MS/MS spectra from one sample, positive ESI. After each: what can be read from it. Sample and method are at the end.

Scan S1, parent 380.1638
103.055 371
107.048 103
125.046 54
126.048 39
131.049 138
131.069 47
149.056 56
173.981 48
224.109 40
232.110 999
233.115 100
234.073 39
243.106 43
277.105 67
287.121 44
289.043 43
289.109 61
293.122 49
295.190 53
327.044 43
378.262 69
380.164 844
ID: Ion formula C26H22NO2+; adduct and structure open. This scan alone may not settle the call. Eluted at 4.6 min.
Chance of each structure for C26H22NO2 [M]+: O=C(O)C(Cc1ccccc1)[n+]1cc(-c2ccccc2)cc(-c2ccccc2)c1 (in silico) 0.06; O=C(O)C(Cc1ccccc1)[n+]1c(-c2ccccc2)cccc1-c1ccccc1 (in silico) 0.04; something else 0.90
Annotated peaks: 380.164 C26H22NO2+ (precursor); 232.110 C17H14N+; 131.049 C9H7O+; 107.048 C7H7O+; 103.055 C8H7+

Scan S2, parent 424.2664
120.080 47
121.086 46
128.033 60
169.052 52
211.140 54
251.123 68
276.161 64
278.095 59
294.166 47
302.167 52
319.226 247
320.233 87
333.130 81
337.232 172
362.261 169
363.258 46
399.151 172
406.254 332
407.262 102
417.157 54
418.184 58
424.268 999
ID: Tentative composition C21H39NNaO6+. Eluted at 4.7 min.
Annotated peaks: 424.268 C21H39NNaO6+ (precursor); 406.254 C21H37NNaO5+; 337.232 C18H34NaO4+; 294.166 C14H25NNaO4+; 251.123 C12H20NaO4+; 128.033 C5H6NO3+; 121.086 C5H13O3+; 120.080 C8H10N+

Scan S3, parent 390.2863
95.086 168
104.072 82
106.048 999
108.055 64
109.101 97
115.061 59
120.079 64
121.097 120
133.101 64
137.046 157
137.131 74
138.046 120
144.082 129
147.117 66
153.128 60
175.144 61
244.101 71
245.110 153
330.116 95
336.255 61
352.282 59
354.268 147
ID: Small ions: 153.128 C10H17O+, 147.117 C11H15+, 133.101 C10H13+, 109.101 C8H13+, 104.072 C4H10NO2+, 95.086 C7H11+. Eluted at 4.7 min.

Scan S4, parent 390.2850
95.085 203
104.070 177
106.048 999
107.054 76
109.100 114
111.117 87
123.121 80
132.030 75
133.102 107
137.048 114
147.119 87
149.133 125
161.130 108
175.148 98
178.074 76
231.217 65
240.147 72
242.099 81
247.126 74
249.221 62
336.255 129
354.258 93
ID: Neutral losses: 3 H2O to 336.255. Candidate ion formulas, none certain: C20H40NO6+ (63% of fragment height). Assuming C20H40NO6+: fragment formulas: 336.255 C20H34NO3+, 249.221 C17H29O+, 175.148 C13H19+, 149.133 C11H17+, 133.102 C10H13+, 111.117 C8H15+, 109.100 C8H13+, 95.085 C7H11+. Eluted at 4.7 min.

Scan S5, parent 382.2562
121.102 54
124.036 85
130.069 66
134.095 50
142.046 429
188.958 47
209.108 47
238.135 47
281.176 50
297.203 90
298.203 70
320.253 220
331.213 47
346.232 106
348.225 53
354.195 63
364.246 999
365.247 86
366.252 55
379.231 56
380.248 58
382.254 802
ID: Tentative composition C19H37NNaO5+. Eluted at 4.7 min.
Annotated peaks: 364.246 C19H35NNaO4+; 320.253 C18H35NNaO2+; 298.203 C16H28NO4+; 281.176 C16H25O4+; 142.046 C4H9NNaO3+; 134.095 C7H13NNa+; 124.036 C4H7NNaO2+; 121.102 C9H13+

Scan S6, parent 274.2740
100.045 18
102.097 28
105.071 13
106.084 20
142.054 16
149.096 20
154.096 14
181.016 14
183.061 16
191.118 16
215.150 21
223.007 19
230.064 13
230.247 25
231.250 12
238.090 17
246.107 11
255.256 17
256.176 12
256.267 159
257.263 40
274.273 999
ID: Ion C16H36NO2+, likely [M+H]+ of C16H35NO2; structure open. Eluted at 4.9 min.

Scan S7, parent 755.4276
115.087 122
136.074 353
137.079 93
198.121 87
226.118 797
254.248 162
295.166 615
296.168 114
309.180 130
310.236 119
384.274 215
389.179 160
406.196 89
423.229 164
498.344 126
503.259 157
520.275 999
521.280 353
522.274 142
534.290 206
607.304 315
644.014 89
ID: Small ions: 115.087 C5H11N2O+. Eluted at 5.4 min.

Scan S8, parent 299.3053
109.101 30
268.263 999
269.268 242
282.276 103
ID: Neutral losses: CH5N to 268.263. Candidate ion formulas, none certain: C18H39N2O+ (38% of fragment height). The first would be C18H38N2O as [M+H]+. Assuming C18H39N2O+: fragments: 282.276 C18H36NO+, 268.263 C17H34NO+. Eluted at 5.5 min.

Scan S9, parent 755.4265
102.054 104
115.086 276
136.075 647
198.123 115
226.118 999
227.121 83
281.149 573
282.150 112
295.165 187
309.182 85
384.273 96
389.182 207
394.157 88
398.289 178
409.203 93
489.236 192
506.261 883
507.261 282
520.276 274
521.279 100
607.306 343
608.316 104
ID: Small ions: 115.086 C5H11N2O+, 102.054 C4H8NO2+. Eluted at 5.5 min.

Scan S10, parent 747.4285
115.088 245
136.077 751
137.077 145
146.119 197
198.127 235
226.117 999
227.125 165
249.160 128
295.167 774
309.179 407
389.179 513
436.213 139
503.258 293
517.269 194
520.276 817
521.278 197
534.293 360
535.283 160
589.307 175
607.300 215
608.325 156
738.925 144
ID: Small ions: 136.077 C8H10NO+. Possible markers: 136.077 (tyrosine immonium). Eluted at 5.7 min.

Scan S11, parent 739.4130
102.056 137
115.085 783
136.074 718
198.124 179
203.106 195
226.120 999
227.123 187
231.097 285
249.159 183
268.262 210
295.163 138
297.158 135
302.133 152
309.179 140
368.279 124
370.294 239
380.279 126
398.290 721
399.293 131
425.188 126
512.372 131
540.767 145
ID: Small ions: 115.085 C5H11N2O+. Eluted at 5.7 min.

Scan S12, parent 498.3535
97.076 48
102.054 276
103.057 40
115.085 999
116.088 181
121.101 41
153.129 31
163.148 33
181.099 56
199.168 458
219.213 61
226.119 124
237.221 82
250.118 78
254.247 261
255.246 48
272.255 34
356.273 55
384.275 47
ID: Ion C26H48N3O6+, likely [M+H]+ of C26H47N3O6; structure open. Eluted at 5.8 min.
Chance of each structure for C26H47N3O6 [M+H]+: CCCCCCCCCCCCCC(O)CC(=O)NC(CCC(=O)O)C(=O)N1CCCC1C(N)=O (in silico) 0.20; something else 0.80
Annotated peaks: 384.275 C21H38NO5+; 254.247 C16H32NO+; 250.118 C12H16N3O3+; 237.221 C16H29O+; 199.168 C12H23O2+; 121.101 C9H13+; 115.085 C5H11N2O+; 102.054 C4H8NO2+; 97.076 C5H9N2+

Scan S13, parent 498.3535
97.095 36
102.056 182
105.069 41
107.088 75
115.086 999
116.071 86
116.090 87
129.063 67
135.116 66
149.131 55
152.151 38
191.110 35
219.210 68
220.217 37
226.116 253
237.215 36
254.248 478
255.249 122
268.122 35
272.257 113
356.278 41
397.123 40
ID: Small ions: 116.071 C5H10NO2+, 115.086 C5H11N2O+, 102.056 C4H8NO2+. Eluted at 5.8 min.

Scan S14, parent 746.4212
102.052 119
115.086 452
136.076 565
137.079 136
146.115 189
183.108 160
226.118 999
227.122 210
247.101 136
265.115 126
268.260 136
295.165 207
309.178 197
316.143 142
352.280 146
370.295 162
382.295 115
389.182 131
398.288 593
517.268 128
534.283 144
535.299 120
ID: Small ions: 115.086 C5H11N2O+. Eluted at 5.9 min.

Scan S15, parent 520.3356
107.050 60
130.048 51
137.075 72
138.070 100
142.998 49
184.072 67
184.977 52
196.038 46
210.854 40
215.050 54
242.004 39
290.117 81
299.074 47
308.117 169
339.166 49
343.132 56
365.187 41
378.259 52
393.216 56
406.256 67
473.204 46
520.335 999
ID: Small ions: 142.998 C5H3O5+, 107.050 C7H7O+. Eluted at 5.9 min.

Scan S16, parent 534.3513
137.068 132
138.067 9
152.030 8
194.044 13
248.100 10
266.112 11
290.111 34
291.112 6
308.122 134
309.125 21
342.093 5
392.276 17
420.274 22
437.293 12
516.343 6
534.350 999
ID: Ion C27H49N3NaO6+, likely [M+Na]+ of C27H49N3O6; structure open. This scan alone may not settle the call. Eluted at 6.0 min.
Annotated peaks: 534.350 C27H49N3NaO6+ (precursor); 516.343 C27H47N3NaO5+; 308.122 C12H19N3NaO5+; 194.044 C9H8NO4+; 137.068 C5H10N2NaO+

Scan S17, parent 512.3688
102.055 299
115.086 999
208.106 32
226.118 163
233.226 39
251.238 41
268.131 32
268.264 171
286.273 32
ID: Ion C27H50N3O6+, likely [M+H]+ of C27H49N3O6; structure open. Class: Carboxylic acids and derivatives. Eluted at 6.1 min.
Chance of each structure for C27H49N3O6 [M+H]+: CCCCCCCCCCCCCCC(O)CC(=O)NC(CCC(=O)O)C(=O)N1CCCC1C(N)=O (in silico) 0.06; CCCCCCCCCCCCCCC(O)CC(=O)NC(CCC(=O)O)C(=O)NC1CCCNC1=O (in silico) 0.04; something else 0.90
Annotated peaks: 268.264 C17H34NO+; 251.238 C17H31O+; 226.118 C10H16N3O3+; 115.086 C5H11N2O+; 102.055 C4H8NO2+

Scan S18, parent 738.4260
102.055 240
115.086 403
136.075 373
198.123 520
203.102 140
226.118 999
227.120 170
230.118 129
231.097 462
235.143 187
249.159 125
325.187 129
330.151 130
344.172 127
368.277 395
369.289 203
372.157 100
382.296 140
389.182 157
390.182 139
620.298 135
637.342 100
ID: Small ions: 115.086 C5H11N2O+, 102.055 C4H8NO2+. Eluted at 6.1 min.

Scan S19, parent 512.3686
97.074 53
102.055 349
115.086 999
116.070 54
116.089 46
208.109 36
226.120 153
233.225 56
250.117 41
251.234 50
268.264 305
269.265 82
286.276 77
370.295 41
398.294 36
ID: Ion C27H50N3O6+, likely [M+H]+ of C27H49N3O6; structure open. Class: Carboxylic acids and derivatives. Eluted at 6.1 min.
Chance of each structure for C27H49N3O6 [M+H]+: CCCCCCCCCCCCCCC(O)CC(=O)NC(CCC(=O)O)C(=O)N1CCCC1C(N)=O (in silico) 0.06; CCCCCCCCCCCCCCC(O)CC(=O)NC(CCC(=O)O)C(=O)NC1CCCNC1=O (in silico) 0.04; something else 0.90
Annotated peaks: 370.295 C21H40NO4+; 268.264 C17H34NO+; 250.117 C12H16N3O3+; 233.225 C17H29+; 116.070 C5H10NO2+; 115.086 C5H11N2O+; 102.055 C4H8NO2+

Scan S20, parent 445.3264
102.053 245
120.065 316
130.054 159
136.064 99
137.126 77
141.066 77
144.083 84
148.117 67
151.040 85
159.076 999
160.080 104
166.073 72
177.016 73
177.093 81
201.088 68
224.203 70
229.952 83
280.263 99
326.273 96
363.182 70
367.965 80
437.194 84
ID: Small ions: 120.065 C4H10NO3+, 102.053 C4H8NO2+. Candidate ion formulas, none certain: C23H45N2O6+ (58% of fragment height). Eluted at 6.2 min.

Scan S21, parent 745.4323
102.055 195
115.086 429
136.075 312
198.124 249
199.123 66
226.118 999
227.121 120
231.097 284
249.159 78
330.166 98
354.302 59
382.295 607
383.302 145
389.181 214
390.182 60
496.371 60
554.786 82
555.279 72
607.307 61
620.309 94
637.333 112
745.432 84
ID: Small ions: 115.086 C5H11N2O+, 102.055 C4H8NO2+. Eluted at 6.2 min.

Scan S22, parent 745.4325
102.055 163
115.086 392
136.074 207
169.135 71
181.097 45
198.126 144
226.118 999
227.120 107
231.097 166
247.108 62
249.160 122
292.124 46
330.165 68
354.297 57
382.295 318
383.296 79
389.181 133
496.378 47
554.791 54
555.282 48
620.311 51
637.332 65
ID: Small ions: 115.086 C5H11N2O+, 102.055 C4H8NO2+. Eluted at 6.2 min.

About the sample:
Organism or sample type: Actinomycetes
Preparation in this study: Actinomycete culture extracts (ethyl acetate, DCM/MeOH and other fractions); UltiMate 3000 UPLC with Bruker Maxis Q-TOF, ESI.
Project: T ISH SEVEN STRAIN MODELLING
